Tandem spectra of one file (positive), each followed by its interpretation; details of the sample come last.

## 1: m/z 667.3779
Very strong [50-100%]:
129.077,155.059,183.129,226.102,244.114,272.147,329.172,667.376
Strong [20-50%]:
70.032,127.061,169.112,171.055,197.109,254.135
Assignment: No formula scored well. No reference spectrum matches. RT 2.5 min.

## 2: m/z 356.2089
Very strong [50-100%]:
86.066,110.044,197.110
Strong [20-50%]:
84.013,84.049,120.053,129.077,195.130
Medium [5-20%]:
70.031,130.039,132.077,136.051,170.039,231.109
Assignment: Low-mass fragments fit 130.039 C7H4N3+. No formula scored well. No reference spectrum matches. RT 3.0 min.

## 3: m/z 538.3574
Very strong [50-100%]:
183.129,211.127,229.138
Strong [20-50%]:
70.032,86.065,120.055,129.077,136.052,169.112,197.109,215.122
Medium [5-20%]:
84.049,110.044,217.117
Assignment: No formula scored well. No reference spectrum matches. RT 3.0 min.

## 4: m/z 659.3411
Very strong [50-100%]:
344.172 [C17H22N5O3+]
Strong [20-50%]:
141.078,169.076 [C11H9N2+],199.089,227.086,659.340 [C32H47N6O9+ precursor]
Medium [5-20%]:
120.054,217.117,229.102,245.112,247.114,316.155,345.175,491.246 [C19H35N6O9+]
Assignment: Ion formula probably C32H47N6O9+. The call may need more than this one scan. RT 2.8 min.
Candidates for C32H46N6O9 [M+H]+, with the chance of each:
CC(N)C(=O)N1CCCC1C(=O)NC(Cc1ccccc1)C(=O)N1CCCC1C(=O)NC(CCC(=O)O)C(=O)NC(C(=O)O)C(C)C (in silico) 15%
none of these 85%

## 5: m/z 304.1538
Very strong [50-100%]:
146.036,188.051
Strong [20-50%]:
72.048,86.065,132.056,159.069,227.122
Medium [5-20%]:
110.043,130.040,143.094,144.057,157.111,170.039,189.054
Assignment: Low-mass fragments fit 132.056 C7H6N3+, 130.040 C7H4N3+. No formula scored well. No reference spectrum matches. RT 1.6 min.

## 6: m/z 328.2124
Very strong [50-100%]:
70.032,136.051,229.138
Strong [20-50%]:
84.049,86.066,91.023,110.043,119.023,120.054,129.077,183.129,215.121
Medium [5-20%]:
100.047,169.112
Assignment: No formula scored well. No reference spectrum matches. RT 1.9 min.

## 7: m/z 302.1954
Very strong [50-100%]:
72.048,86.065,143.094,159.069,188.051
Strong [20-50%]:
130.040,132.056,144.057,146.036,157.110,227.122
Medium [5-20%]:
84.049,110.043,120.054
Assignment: No formula scored well. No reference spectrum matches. RT 1.5 min.

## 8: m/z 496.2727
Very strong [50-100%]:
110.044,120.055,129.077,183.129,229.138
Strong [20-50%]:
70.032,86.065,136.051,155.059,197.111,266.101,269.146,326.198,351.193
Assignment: No formula scored well. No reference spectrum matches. RT 2.7 min.

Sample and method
Species: Paenibacillus
Acquired on: impact HD
Preparation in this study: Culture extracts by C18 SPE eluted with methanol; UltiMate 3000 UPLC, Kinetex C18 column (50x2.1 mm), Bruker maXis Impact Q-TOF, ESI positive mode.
Time: 48 h
Material: bacterial culture extract
Medium: Nutrient Broth
Project: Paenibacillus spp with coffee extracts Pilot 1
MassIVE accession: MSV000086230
